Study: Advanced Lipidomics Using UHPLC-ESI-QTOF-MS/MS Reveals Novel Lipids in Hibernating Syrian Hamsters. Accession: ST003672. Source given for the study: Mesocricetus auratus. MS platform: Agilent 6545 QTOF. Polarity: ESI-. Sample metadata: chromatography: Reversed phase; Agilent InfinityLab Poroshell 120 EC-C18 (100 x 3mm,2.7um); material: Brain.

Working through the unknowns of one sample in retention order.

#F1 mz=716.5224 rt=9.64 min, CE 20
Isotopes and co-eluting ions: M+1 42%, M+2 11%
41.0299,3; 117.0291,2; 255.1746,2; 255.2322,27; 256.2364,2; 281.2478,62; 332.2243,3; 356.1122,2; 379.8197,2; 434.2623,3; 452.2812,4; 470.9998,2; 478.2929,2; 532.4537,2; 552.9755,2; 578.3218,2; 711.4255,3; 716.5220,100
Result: A weak lead: PE 34:1, C39H76NO8P, [M-H]-. This scan alone may not settle the call.
Fragment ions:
716.5220 = C39H75NO8P- (precursor)
281.2478 = C18H33O2-
255.2322 = C16H31O2-

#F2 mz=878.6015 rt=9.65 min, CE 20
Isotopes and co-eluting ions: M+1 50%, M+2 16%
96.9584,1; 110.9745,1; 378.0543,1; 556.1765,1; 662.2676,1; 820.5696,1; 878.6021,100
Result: Ion formula probably C46H88NO12S-.

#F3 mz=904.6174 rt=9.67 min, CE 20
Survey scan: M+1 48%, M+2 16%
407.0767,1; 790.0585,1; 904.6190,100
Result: Ion formula probably C48H90NO12S-. This scan alone may not settle the call.

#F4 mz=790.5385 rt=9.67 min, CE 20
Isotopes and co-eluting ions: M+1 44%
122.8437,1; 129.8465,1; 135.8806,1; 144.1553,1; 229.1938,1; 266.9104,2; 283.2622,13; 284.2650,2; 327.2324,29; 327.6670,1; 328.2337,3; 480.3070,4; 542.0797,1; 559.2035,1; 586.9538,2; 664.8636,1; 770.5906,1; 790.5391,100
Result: Ion formula probably C45H77NO8P-. The call may need more than this one scan.
Fragment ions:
790.5391 = C45H77NO8P- (precursor)
480.3070 = C23H47NO7P-
327.2324 = C22H31O2-

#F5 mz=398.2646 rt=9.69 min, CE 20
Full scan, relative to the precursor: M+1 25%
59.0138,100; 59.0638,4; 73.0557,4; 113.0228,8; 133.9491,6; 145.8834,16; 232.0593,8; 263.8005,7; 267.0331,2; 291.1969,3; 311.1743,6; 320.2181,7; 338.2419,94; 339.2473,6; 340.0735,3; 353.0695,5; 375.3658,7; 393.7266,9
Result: Ion formula probably C20H36N3O5-. This scan alone may not settle the call.

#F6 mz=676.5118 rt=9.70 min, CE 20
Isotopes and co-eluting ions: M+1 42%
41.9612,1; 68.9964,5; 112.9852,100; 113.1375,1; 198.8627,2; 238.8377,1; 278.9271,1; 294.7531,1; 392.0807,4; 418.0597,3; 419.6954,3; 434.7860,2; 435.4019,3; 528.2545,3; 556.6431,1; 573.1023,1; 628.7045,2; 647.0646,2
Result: Likely inorganic or metal-containing ion.

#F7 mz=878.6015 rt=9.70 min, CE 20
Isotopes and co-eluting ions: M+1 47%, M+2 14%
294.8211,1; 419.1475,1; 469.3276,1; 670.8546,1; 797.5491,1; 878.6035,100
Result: Ion formula probably C46H88NO12S-. This scan alone may not settle the call.

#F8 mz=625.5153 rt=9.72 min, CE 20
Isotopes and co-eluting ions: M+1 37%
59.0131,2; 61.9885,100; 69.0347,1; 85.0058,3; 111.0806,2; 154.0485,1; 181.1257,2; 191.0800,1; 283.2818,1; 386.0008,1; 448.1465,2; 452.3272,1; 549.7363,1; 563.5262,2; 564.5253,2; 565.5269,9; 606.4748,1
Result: Formula candidates: C36H69N2O6- (score 0.61, explains 55%).

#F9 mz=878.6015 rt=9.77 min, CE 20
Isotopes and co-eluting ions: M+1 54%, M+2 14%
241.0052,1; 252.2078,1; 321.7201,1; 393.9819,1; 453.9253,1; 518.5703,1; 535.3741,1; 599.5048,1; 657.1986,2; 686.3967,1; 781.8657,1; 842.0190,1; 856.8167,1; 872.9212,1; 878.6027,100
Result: Ion formula probably C46H88NO12S-.

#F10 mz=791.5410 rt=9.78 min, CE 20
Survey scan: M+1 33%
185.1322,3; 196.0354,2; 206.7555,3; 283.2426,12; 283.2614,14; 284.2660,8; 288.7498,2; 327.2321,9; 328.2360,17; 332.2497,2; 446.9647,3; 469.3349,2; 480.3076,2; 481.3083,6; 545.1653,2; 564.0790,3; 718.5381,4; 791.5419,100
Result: Ion formula C45H77NO8P-; adduct and structure open. The selected precursor is its M+1 isotope peak.

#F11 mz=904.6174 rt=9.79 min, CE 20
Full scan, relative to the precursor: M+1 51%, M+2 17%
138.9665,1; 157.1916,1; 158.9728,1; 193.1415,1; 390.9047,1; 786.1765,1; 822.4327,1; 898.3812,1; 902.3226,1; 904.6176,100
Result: Ion formula probably C48H90NO12S-. This scan alone may not settle the call.

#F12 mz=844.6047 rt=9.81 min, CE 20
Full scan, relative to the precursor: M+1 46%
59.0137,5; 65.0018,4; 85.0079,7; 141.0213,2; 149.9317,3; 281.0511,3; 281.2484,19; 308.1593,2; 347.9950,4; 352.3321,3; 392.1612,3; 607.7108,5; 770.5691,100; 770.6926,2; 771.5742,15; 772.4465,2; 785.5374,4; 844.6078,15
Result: Probably PC 36:2, C44H84NO8P, as [M+CH3COO]-.
Fragment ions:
844.6078 = C46H87NO10P- (precursor)
770.5691 = C43H81NO8P- (C3H6O2 lost)
281.2484 = C18H33O2-
59.0137 = C2H3O2-

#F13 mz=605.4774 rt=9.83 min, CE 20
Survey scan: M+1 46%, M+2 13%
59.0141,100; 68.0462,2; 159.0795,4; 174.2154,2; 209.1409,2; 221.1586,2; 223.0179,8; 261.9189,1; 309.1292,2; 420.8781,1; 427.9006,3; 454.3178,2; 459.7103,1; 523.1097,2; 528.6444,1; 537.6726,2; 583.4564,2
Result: Ion formula probably C37H65O6-.
Fragment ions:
59.0141 = C2H3O2-

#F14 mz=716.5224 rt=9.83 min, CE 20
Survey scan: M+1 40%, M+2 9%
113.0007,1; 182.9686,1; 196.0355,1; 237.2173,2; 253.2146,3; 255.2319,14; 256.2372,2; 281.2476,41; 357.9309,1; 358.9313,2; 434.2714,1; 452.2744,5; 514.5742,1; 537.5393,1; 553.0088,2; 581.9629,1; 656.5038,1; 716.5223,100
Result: Probably PE 34:1, C39H76NO8P, as [M-H]-. This scan alone may not settle the call.
Fragment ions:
716.5223 = C39H75NO8P- (precursor)
281.2476 = C18H33O2-
255.2319 = C16H31O2-

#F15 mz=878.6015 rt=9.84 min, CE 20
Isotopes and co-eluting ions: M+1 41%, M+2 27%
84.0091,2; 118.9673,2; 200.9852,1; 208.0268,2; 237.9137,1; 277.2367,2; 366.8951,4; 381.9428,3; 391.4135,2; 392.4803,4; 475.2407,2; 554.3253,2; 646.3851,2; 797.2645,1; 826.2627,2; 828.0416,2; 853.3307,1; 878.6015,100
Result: Ion formula probably C46H88NO12S-. This scan alone may not settle the call.

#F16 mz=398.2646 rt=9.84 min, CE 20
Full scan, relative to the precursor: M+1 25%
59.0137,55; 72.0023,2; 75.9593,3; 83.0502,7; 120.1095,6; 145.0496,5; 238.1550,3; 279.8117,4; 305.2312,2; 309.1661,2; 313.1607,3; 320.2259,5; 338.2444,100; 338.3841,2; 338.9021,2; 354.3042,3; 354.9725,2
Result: Ion formula probably C20H36N3O5-.
Fragment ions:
338.2444 = C18H32N3O3- (C2H4O2 lost)
145.0496 = C6H9O4-
83.0502 = C5H7O-
59.0137 = C2H3O2-

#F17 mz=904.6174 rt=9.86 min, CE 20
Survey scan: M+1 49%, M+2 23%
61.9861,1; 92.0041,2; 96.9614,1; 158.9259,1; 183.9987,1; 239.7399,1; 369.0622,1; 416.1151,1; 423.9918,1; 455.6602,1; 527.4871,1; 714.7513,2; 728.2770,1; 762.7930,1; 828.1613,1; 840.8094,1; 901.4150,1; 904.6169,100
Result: Ion formula probably C48H90NO12S-.

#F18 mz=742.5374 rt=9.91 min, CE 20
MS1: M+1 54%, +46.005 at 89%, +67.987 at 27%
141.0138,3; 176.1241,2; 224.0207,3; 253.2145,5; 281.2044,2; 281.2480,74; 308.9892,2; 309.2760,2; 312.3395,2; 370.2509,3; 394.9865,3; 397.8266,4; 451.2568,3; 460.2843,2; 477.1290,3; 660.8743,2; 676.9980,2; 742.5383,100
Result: Ion C41H77NO8P-, likely [M-H]- of C41H78NO8P; structure open. Likely class: Glycerophospholipids.
Fragment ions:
742.5383 = C41H77NO8P- (precursor)
281.2480 = C18H33O2-

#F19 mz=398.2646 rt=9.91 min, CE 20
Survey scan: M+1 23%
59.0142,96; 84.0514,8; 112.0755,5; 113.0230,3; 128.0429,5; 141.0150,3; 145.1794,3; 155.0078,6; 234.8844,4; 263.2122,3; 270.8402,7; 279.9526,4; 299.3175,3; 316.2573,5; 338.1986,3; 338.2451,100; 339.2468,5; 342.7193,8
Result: Ion formula probably C20H36N3O5-. This scan alone may not settle the call.
Fragment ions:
338.2451 = C18H32N3O3- (C2H4O2 lost)
59.0142 = C2H3O2-

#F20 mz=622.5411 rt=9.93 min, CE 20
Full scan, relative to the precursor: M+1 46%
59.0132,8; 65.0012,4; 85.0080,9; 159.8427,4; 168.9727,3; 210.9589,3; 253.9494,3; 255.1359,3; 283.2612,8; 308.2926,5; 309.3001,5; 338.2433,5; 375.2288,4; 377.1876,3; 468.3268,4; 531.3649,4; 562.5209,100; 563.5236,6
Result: Neutral losses: C2H4O2 to 562.5209. By mass alone: 59.0132 C2H3O2-. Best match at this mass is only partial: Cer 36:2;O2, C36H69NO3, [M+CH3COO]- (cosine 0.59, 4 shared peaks).

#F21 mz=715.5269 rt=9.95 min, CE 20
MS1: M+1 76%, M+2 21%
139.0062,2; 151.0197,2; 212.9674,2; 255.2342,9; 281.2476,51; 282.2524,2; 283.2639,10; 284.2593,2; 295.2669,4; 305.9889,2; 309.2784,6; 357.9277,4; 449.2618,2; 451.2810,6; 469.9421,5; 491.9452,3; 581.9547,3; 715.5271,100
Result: Ion C40H76O8P-, likely [M-H]- of C40H77O8P; structure open. Likely class: Glycerophospholipids. This scan alone may not settle the call.
Structure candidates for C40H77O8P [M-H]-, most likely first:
CCCCCCCCC=CCCCCCCCCCC(=O)OC(COC(=O)CCCCCCCCCCCCCCC)COP(=O)(O)OC 31%
CCCCCCCCC=CCCCCCCCC(=O)OC(COC(=O)CCCCCCCCCCCCCCCCC)COP(=O)(O)OC 4%
something else 65%
Fragment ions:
715.5271 = C40H76O8P- (precursor)
451.2810 = C22H44O7P-
309.2784 = C20H37O2-
283.2639 = C18H35O2-
281.2476 = C18H33O2-

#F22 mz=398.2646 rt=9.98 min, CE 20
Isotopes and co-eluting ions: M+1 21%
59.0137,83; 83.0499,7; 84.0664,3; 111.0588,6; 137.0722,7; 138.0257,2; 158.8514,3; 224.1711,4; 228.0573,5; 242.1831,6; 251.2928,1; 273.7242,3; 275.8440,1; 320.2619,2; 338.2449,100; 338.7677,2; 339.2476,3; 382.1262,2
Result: By mass alone: 137.0722 C7H9N2O-, 83.0499 C5H7O-, 59.0137 C2H3O2-. Formula candidates: C20H36N3O5- (score 0.46, explains 50%).

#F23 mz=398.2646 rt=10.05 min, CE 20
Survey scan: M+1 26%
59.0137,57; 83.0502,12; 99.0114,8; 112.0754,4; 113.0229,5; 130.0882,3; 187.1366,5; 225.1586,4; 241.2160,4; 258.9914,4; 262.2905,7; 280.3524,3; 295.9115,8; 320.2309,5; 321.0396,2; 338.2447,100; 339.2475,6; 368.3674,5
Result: Ion formula probably C20H36N3O5-. This scan alone may not settle the call.
Fragment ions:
338.2447 = C18H32N3O3- (C2H4O2 lost)
83.0502 = C5H7O-
59.0137 = C2H3O2-

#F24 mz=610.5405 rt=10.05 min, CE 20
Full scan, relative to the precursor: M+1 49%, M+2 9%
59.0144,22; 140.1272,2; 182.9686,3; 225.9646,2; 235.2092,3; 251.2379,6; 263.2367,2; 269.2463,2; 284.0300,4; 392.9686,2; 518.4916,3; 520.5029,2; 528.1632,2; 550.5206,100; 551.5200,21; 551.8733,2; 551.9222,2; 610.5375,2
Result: Neutral losses: C2H4O2 to 550.5206. Formula candidates: C37H72NO5- (score 0.91, explains 45%). Top candidate: [M+CH3COO]- of C35H69NO3. Under C37H72NO5-: fragments: 550.5206 C35H68NO3-, 251.2379 C17H31O-, 59.0144 C2H3O2-.

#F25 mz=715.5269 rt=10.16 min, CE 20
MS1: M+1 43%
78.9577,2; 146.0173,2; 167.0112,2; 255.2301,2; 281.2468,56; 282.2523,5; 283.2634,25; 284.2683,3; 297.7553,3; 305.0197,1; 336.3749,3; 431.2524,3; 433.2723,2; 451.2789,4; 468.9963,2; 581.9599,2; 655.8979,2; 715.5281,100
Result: Likely CCCCCCCCC=CCCCCCCCC(=O)OC(COC(=O)CCCCCCCCCCCCCCCCC)COP(=O)(O)OC or a close isomer (C40H77O8P, [M-H]-). Likely class: Glycerophospholipids. This scan alone may not settle the call.
Structure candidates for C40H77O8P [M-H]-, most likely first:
CCCCCCCCC=CCCCCCCCCCC(=O)OC(COC(=O)CCCCCCCCCCCCCCC)COP(=O)(O)OC 14%
CCCCCCCCC=CCCCCCCCC(=O)OC(COC(=O)CCCCCCCCCCCCCCC)COP(=O)(O)OCCC 10%
CCCCCCCCC=CCCCCCCCC(=O)OC(COC(=O)CCCCCCCCCCCCCCCCC)COP(=O)(O)OC 7%
CCCCCCCCC=CCCCCCCCC(=O)OC(COC(=O)CCCCCCCCCCCCCCCC)COP(=O)(O)OCC 5%
something else 64%
Fragment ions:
715.5281 = C40H76O8P- (precursor)
283.2634 = C18H35O2-
281.2468 = C18H33O2-
